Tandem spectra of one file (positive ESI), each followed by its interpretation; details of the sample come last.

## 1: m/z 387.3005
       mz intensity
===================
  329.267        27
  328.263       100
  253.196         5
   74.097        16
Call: Tentative formulas, best first: C24H39N2O2+ (50% of fragment height). Elutes at 4.8 min.

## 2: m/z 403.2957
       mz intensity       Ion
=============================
  403.297        14 precursor
  344.258         6
  277.198        20
  276.196       100 C17H26NO2+ (loss of C7H13NO)
  107.086         5  C8H11+
   74.097        77 C4H12N+
   70.066         5  C4H8N+
   57.070         9   C4H9+
Call: Best ion formula, uncertain: C24H39N2O3+. This ion alone may not settle the call. Confidence 0.80. Elutes at 4.8 min.

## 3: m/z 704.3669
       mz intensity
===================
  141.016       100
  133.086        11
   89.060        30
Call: Fragments with one fitting formula: 89.060 C4H9O2+. Elutes at 4.9 min.

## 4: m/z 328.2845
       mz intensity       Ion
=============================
  285.184        11
  271.204        11
  269.188         7
  267.175        11
  253.194         7
  211.146         6
  197.132         7
  187.111        10
  173.096         9
  171.116         7
  149.095         8
  145.101         8
  131.085         9
  107.086         8  C8H11+
   95.086         6  C7H11+
   81.070         6   C6H9+
   74.097       100 C4H12N+
   57.070         7   C4H9+
Call: Best ion formula, uncertain: C19H38NO3+. Confidence 0.84. Elutes at 4.4 min.

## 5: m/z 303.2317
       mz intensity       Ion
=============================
  303.231       100 precursor
  177.055        13
  173.132         4
  163.111         5 C11H15O+ (loss of C9H16O)
  159.117         5
  149.096        12 C10H13O+ (loss of C10H18O)
  133.101         7
  131.085         4
  123.117         4
  123.081        10 C8H11O+ (loss of C12H20O)
  121.101         6
  119.085         6 C9H11+ (loss of C11H20O2)
  109.101         6 C8H13+ (loss of C12H18O2)
  107.086         9 C8H11+ (loss of C12H20O2)
   95.086         8  C7H11+
   81.070         7   C6H9+
   74.097         5
   69.070         4   C5H9+
Call: Ion formula C20H31O2+; adduct and structure open. Confidence 1.00. Elutes at 4.5 min.

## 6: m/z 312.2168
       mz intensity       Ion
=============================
  269.188        21
  267.174        20
  253.194        12
  227.144        12 C16H19O+ (loss of CH11NO3)
  225.127        13
  224.284         8
  213.127        14 C15H17O+ (loss of C2H13NO3)
  209.132         9 C16H17+ (loss of CH13NO4)
  199.112        18 C14H15O+ (loss of C3H15NO3)
  197.133        10 C15H17+ (loss of C2H13NO4)
  187.112        94
  185.096         9
  147.081        31 C10H11O+ (loss of C7H19NO3)
  109.101         9  C8H13+
  107.086        13  C8H11+
   95.086         8  C7H11+
   74.097       100
   57.071        13   C4H9+
Call: Best ion formula, uncertain: C17H30NO4+. Confidence 0.77. Elutes at 4.2 min.

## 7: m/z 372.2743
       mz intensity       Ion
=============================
  332.221        24
  316.199        20
  315.195       100
  297.186        12
  295.247        12
  294.243        55 C18H32NO2+ (loss of C2H6O3)
  292.226        14
  270.193        14
  269.190        78 C19H25O+ (loss of CH13NO4)
  251.180        18
  187.112        52 C13H15O+ (loss of C7H23NO4)
  147.080        92 C10H11O+
  133.101        13
  131.085        13
  107.086        18  C8H11+
   81.070        11   C6H9+
   74.097        48
   60.045        12
Call: Ion formula C20H38NO5+; adduct and structure open. Confidence 0.95. Elutes at 4.9 min.

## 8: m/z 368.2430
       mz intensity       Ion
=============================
  311.163         7
  285.009         7
  283.168         7
  119.085         4  C9H11+
   91.058        11
   74.097       100 C4H12N+
   73.047         9
   57.070        12   C4H9+
Call: Best ion formula, uncertain: C20H34NO5+. Confidence 0.85. Elutes at 4.2 min.

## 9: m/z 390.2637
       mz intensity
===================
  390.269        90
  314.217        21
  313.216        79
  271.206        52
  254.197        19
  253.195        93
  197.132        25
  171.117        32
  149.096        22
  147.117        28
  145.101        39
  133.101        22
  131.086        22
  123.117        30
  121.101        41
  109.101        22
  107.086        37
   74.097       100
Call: Fragments with one fitting formula: 171.117 C13H15+, 109.101 C8H13+, 107.086 C8H11+. Elutes at 4.1 min.

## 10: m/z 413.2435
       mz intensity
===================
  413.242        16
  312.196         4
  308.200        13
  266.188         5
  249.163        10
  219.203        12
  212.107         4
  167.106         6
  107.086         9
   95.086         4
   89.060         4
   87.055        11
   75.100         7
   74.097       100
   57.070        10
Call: Fragments with one fitting formula: 107.086 C8H11+, 87.055 C3H7N2O+, 74.097 C4H12N+, 57.070 C4H9+. Elutes at 4.3 min.

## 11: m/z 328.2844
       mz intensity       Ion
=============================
  285.185        10
  283.169         6
  269.189        10
  269.153         7
  267.172         6
  227.143         5
  223.148         7
  187.112        12
  159.117         6
  149.096         5 C10H13O+ (loss of C9H25NO2)
  147.081         7 C10H11O+ (loss of C9H27NO2)
  121.101         6
  109.101         7  C8H13+
  107.086         8  C8H11+
   95.086         7  C7H11+
   75.100         5
   74.097       100 C4H12N+
   57.071        11   C4H9+
Call: Best ion formula, uncertain: C19H38NO3+. Confidence 0.84. Elutes at 4.9 min.

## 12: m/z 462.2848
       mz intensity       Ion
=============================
  462.282        16 precursor
  405.090         8
  357.980         6
  285.223         9
  267.210        14
  225.041         6
  220.113        24 C16H14N+
  220.091         7
  171.116        22 C13H15+
  161.132         7
  157.100         7
  149.096         6 C10H13O+
  137.131         7
  131.085         9
  109.101         6  C8H13+
   74.097       100 C4H12N+
   57.070        11   C4H9+
Call: Best ion formula, uncertain: C26H40NO6+. Confidence 0.60. Elutes at 4.2 min.

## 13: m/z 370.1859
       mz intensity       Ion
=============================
  355.104        18
  295.245        10
  294.243        78
  294.141        11
  293.138        35 C16H21O5+ (loss of C2H7NO2)
  292.227        18
  285.010        16
  253.195        12
  153.091        79 C9H13O2+
  147.080        15 C10H11O+
  133.101        10
  119.085        11  C9H11+
  107.086        18  C8H11+
   91.058        18
   80.948        21
   74.097       100 C4H12N+
   73.047        14
   57.070        12   C4H9+
Call: Best ion formula, uncertain: C18H28NO7+. Confidence 0.82. Elutes at 4.9 min.

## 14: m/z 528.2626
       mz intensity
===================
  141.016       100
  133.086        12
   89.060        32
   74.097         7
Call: Fragments with one fitting formula: 89.060 C4H9O2+. Elutes at 4.5 min.

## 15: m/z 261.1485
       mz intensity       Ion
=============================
  261.149       100 precursor
  217.159        51 C15H21O+ (loss of CO2)
  216.148        19
  215.143        61 C15H19O+ (loss of CH2O2)
  199.148        21 C15H19+ (loss of CH2O3)
  197.133        20 C15H17+ (loss of CH2O2 + H2O)
  173.132        26
  159.117        29
  159.080        16
  157.101        16 C12H13+ (loss of C4H8O3)
  121.101        19
  119.086        19 C9H11+ (loss of C7H10O3)
  109.101        15 C8H13+ (loss of C8H8O3)
  109.065        16 C7H9O+ (loss of C9H12O2)
  107.085        22 C8H11+ (loss of C8H10O3)
  105.070        15 C8H9+ (loss of C8H12O3)
   95.086        19 C7H11+ (loss of C9H10O3)
   81.070        19 C6H9+ (loss of C10H12O3)
Call: C16H21O3+; most likely C16H20O3 as [M+H]+. No structure assigned. Confidence 0.78. Elutes at 4.1 min.

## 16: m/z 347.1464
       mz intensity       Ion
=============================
  347.146       100 precursor
  285.184         6
  225.126         6
  218.276         5
  218.251        10
  215.143         5 C15H19O+ (loss of C2H5NaO5)
  197.133         6 C15H17+ (loss of C2H7NaO6)
  175.112         5 C12H15O+ (loss of C5H9NaO5)
  167.107         5 C10H15O2+ (loss of C7H9NaO4)
  159.116         6
  133.101         6
  121.101         5
  119.085         7  C9H11+
  109.101         8  C8H13+
  107.085        10  C8H11+
   81.070         6   C6H9+
   74.097        28
   60.045         6
Call: Best ion formula, uncertain: C17H24NaO6+. Confidence 0.57. Elutes at 4.1 min.

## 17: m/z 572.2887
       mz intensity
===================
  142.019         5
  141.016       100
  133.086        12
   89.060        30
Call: Tentative formulas, best first: C22H47NNaO14+ (76% of fragment height). Top candidate: [M+Na]+ of C22H47NO14. Fragments with one fitting formula: 89.060 C4H9O2+. Elutes at 4.6 min.

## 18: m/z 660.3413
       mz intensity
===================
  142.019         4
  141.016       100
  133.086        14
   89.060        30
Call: Fragments with one fitting formula: 89.060 C4H9O2+. Elutes at 4.8 min.

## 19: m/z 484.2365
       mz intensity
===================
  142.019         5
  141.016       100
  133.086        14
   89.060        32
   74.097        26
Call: Fragments with one fitting formula: 89.060 C4H9O2+. Elutes at 4.3 min.

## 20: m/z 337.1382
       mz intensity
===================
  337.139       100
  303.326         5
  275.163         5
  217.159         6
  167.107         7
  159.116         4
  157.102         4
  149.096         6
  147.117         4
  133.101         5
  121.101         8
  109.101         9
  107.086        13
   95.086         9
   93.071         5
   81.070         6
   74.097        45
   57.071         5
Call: Fragments with one fitting formula: 157.102 C12H13+, 149.096 C10H13O+, 109.101 C8H13+, 107.086 C8H11+, 95.086 C7H11+, 81.070 C6H9+. Elutes at 4.9 min.

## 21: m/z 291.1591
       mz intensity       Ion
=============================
  291.156        28
  274.217        16
  245.153        65 C16H21O2+ (loss of CH2O2)
  227.142        34
  217.159        50 C15H21O+ (loss of C2H2O3)
  200.152        14
  199.148       100 C15H19+ (loss of C2H4O4)
  189.091        23 C12H13O2+ (loss of C5H10O2)
  157.101        22 C12H13+ (loss of C5H10O4)
  143.085        56 C11H11+ (loss of C6H12O4)
  121.101        17
  119.086        26 C9H11+ (loss of C8H12O4)
  107.086        22 C8H11+ (loss of C9H12O4)
  105.070        15 C8H9+ (loss of C9H14O4)
   95.086        23 C7H11+ (loss of C10H12O4)
   93.070        18 C7H9+ (loss of C10H14O4)
   81.070        17   C6H9+
   69.070        15   C5H9+
Call: C17H23O4+; most likely C17H22O4 as [M+H]+. No structure assigned. Confidence 0.83. Elutes at 4.8 min.

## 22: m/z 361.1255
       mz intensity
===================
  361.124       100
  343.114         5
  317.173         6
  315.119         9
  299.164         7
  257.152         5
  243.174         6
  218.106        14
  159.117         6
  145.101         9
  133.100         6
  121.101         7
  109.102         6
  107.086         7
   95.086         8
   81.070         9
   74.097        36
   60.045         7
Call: Best ion formula, uncertain: C17H22NaO7+. This ion alone may not settle the call. Elutes at 4.2 min.

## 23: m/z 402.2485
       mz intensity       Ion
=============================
  387.177         6
  373.285         7
  343.191         6
  328.197         9
  327.196        40
  311.164         6
  283.169        11 C19H23O2+ (loss of CH13NO5)
  267.175        15 C19H23O+ (loss of CH13NO6)
  265.158         7
  203.107         7 C13H15O2+ (loss of C7H21NO5)
  185.097        16 C13H13O+
  167.107        20 C10H15O2+
  159.081        27 C11H11O+
  107.086        10  C8H11+
   95.086         7  C7H11+
   74.097       100
   70.066         6
   57.071         6   C4H9+
Call: Best ion formula, uncertain: C20H36NO7+. This ion alone may not settle the call. Confidence 0.71. Elutes at 4.4 min.

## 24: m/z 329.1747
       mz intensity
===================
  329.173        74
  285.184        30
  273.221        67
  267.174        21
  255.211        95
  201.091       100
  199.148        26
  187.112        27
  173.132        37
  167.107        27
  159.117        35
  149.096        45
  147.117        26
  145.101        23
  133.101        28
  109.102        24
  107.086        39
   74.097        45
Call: Fragments with one fitting formula: 149.096 C10H13O+, 109.102 C8H13+, 107.086 C8H11+, 74.097 C4H12N+. Elutes at 4.8 min.

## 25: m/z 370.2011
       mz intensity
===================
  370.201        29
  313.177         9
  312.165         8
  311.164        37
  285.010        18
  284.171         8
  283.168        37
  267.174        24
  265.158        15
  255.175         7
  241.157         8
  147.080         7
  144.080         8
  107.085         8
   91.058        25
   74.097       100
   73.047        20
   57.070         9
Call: Best ion formula, uncertain: C22H28NO4+. This ion alone may not settle the call. Elutes at 4.2 min.

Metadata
Source given for the study: environmental samples
Instrument: Q Exactive HF
Preparation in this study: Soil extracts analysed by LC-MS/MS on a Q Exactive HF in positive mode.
Run details: setting: forest; material: forest soil; method: positive mode LC-MS/MS, Q Exactive HF
Data set: Tuebingen Forest Soil Meta-Metabolome
Keywords: Soil, Meta-Metabolome
